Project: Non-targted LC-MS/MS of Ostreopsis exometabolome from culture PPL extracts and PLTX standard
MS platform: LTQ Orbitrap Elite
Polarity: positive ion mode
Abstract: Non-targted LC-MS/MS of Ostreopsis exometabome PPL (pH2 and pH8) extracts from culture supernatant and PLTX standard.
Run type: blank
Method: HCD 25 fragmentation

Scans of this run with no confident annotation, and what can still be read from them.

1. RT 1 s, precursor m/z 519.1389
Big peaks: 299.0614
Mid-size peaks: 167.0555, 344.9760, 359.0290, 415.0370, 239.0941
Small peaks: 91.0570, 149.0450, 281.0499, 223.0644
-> Reads as siloxane background ion.

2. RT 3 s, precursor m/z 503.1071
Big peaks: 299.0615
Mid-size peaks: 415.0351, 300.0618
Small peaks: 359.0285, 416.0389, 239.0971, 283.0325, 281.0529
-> Reads as siloxane background ion.

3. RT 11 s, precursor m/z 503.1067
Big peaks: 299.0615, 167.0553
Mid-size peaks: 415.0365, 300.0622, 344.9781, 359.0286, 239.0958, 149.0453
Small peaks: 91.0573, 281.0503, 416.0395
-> Reads as siloxane background ion.

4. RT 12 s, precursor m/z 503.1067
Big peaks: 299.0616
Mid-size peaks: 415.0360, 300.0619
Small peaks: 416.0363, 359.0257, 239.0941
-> Reads as siloxane background ion.

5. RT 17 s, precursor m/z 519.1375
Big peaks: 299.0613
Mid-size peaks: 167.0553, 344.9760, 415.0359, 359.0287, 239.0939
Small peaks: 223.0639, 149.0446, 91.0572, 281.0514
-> Reads as siloxane background ion.

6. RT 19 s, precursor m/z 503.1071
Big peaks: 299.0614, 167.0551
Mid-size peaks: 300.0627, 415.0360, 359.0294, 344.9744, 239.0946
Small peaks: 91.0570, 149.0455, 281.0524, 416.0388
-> Reads as siloxane background ion.

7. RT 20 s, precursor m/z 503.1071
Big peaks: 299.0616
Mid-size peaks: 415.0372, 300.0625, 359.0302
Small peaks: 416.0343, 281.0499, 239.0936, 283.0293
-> Reads as siloxane background ion.

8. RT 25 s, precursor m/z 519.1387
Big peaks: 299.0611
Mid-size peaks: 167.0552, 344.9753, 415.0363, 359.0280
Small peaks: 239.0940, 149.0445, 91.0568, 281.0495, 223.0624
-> Reads as siloxane background ion.

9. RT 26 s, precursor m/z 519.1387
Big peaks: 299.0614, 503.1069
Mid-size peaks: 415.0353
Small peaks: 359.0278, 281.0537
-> Reads as siloxane background ion.

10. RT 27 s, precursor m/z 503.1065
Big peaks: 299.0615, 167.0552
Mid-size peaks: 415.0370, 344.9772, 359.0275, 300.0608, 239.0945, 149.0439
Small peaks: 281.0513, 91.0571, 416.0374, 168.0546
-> Reads as siloxane background ion.

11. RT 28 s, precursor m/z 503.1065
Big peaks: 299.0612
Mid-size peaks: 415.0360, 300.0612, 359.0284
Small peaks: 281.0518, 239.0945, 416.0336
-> Reads as siloxane background ion.

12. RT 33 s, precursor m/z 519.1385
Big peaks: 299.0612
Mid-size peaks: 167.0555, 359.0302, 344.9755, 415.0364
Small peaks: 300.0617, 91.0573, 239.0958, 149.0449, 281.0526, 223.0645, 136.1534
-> Reads as siloxane background ion.

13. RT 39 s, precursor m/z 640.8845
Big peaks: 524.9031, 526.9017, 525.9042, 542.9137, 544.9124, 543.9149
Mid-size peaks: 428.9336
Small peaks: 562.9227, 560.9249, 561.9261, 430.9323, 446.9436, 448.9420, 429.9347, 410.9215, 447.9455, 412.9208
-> Reads as inorganic or metal-containing ion.

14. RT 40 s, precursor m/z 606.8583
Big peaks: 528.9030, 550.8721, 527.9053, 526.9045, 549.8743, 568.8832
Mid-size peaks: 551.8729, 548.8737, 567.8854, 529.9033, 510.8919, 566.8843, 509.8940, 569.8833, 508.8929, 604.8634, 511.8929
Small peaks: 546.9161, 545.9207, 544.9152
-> Reads as inorganic or metal-containing ion.

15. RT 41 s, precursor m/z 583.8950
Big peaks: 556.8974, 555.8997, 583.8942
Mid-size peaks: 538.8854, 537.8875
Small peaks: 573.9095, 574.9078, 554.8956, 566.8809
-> Reads as inorganic or metal-containing ion.

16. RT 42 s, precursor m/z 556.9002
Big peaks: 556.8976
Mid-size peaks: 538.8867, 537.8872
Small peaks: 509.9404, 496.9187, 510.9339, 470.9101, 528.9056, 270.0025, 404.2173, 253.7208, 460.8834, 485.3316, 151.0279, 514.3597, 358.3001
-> Reads as inorganic or metal-containing ion.

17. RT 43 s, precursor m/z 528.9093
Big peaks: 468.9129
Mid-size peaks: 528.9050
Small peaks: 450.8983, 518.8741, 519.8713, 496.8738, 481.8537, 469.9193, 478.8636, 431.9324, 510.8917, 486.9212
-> Reads as inorganic or metal-containing ion.

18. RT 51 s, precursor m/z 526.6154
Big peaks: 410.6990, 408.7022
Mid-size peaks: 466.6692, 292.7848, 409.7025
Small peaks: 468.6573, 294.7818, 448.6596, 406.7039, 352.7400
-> Reads as inorganic or metal-containing ion.

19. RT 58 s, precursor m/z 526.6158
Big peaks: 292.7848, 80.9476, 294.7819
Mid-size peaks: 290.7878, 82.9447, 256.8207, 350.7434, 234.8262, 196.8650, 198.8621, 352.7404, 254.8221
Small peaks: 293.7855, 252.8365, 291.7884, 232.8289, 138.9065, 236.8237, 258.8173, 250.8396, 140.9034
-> Reads as inorganic or metal-containing ion.

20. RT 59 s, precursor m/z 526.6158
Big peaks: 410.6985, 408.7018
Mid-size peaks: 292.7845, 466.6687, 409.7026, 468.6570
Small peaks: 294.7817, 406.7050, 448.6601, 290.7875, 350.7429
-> Reads as inorganic or metal-containing ion.

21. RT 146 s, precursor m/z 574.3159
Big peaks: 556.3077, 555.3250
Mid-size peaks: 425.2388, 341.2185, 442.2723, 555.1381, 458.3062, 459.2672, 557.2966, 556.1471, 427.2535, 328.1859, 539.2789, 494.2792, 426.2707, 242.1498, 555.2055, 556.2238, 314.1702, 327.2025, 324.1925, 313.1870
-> Mass differences fit H2O + NH3 to 539.2789, C5H8O4 to 442.2723.

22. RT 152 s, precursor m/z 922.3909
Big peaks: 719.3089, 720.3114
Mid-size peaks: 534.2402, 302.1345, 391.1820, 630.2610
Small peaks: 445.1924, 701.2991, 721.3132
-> [M+H]+ of C37H59N7O20; probably (NAG)(anNAM)-AemA, CC(=O)NC1C(OC2C3COC(O3)C(NC(C)=O)C2OC(C)C(=O)NC(C)C(=O)NC(CCC(=O)NC(CCCC(N)C(=O)O)C(=O)NC(C)C(=O)O)C(=O)O)OC(CO)C(O)C1O or a near isomer.
Peak formulas, by exact mass: 719.3089: C29H47N6O15+
Structure candidates for C37H59N7O20 [M+H]+, most likely first: (NAG)(anNAM)-AemA, CC(=O)NC1C(OC2C3COC(O3)C(NC(C)=O)C2OC(C)C(=O)NC(C)C(=O)NC(CCC(=O)NC(CCCC(N)C(=O)O)C(=O)NC(C)C(=O)O)C(=O)O)OC(CO)C(O)C1O (0.21); CC(=O)NC1C(OC2C3COC(O3)C(NC(C)=O)C2OC(C)C(=O)NC(C)C(=O)NC(CCC(=O)O)C(=O)NC(CCCC(N)C(=O)O)C(=O)NC(C)C(=O)O)OC(CO)C(O)C1O (0.04); none of these (0.75)
